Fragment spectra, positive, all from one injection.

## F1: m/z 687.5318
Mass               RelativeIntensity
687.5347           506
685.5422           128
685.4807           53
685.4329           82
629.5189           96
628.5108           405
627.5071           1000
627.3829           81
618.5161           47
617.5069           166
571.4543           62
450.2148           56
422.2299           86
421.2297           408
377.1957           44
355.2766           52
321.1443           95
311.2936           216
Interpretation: Likely inorganic or metal-containing ion. (p = 0.80). Retention time: 629 s.

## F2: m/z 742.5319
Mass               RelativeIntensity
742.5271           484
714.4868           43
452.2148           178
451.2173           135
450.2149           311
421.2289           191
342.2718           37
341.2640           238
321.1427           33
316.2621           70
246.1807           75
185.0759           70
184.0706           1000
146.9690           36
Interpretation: Best ion formula, uncertain: C41H77NO8P+. A better scan would help confirm this. Retention time: 708 s.

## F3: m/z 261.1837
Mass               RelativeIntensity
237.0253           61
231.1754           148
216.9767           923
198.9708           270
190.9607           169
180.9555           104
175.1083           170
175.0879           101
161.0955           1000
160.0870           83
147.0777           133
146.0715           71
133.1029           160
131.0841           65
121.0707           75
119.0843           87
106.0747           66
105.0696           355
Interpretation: Low-mass fragments fit 131.0841 C10H11+, 119.0843 C9H11+, 105.0696 C8H9+. Retention time: 761 s.

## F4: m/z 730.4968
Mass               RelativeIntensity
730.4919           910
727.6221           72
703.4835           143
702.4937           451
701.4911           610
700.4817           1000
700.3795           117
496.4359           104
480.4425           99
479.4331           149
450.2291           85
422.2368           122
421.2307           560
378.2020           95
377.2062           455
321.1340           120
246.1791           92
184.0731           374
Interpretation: Precursor loses HCN to 703.4835, CH2O to 700.4817. Retention time: 680 s.

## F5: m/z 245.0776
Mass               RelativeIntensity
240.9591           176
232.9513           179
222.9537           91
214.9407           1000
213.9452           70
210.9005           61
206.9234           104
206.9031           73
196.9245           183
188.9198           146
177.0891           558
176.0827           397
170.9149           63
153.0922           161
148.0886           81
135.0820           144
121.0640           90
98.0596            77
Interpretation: Best ion formula, uncertain: C12H14NaO4+. Much of the strong signal is not assigned to this ion. Retention time: 773 s.

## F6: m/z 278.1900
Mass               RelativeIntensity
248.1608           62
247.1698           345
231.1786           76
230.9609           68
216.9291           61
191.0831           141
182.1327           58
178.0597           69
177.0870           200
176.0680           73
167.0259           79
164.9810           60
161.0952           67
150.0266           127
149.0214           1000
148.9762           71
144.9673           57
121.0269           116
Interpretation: No confident match or formula. Retention time: 812 s.

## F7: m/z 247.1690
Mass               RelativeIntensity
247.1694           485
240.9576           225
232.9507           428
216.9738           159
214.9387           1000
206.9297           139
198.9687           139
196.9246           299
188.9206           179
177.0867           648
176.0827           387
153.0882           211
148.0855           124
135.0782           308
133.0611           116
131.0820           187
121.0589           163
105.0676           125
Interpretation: No annotation. Retention time: 796 s.

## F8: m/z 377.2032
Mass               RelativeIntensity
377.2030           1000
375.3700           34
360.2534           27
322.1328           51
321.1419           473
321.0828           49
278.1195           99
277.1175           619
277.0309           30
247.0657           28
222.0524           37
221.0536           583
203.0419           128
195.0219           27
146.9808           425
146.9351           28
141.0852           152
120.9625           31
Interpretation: No confident match or formula. Retention time: 716 s.

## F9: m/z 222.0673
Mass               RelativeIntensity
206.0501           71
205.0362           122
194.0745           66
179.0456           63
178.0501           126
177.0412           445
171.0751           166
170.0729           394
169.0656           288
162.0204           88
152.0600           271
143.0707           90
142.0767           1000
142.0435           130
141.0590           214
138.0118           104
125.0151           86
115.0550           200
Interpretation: Best ion formula, uncertain: C12H13ClNO+. Retention time: 692 s.

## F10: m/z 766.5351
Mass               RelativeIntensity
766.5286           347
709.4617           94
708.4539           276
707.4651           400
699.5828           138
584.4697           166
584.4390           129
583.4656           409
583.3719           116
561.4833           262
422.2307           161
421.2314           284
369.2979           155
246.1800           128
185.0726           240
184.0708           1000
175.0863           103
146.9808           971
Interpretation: Best ion formula, uncertain: C43H77NO8P+. Retention time: 710 s.
Peaks: 766.5286 C43H77NO8P+ precursor | 708.4539 C39H67NO8P+ (C4H10 lost) | 583.3719 C32H56O7P+ (C11H21NO lost) | 561.4833 C36H65O4+ | 421.2314 C20H38O7P+ | 369.2979 C22H41O4+ | 184.0708 C9H12O4+•

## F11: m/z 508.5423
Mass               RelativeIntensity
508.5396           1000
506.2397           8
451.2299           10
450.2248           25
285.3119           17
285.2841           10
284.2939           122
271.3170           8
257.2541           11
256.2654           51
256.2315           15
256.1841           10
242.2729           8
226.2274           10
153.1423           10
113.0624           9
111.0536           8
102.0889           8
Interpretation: Best ion formula, uncertain: C34H70NO+. (p = 0.65). Retention time: 703 s.
Peaks: 508.5396 C34H70NO+ precursor | 285.3119 C19H41O+ | 284.2939 C18H38NO+
Possible structures for C34H69NO [M+H]+ (probability): N-hexadecyloctadecanamide, CCCCCCCCCCCCCCCCCC(=O)NCCCCCCCCCCCCCCCC: 0.13 | N-octadecylhexadecanamide, CCCCCCCCCCCCCCCCCCNC(=O)CCCCCCCCCCCCCCC: 0.06 | none of these: 0.81

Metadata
Source given for the study: animalia
Instrument: maXis
Preparation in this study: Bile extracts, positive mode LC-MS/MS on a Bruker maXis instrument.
Method: positive mode LC-MS/MS, maXis
Material: bile
Project: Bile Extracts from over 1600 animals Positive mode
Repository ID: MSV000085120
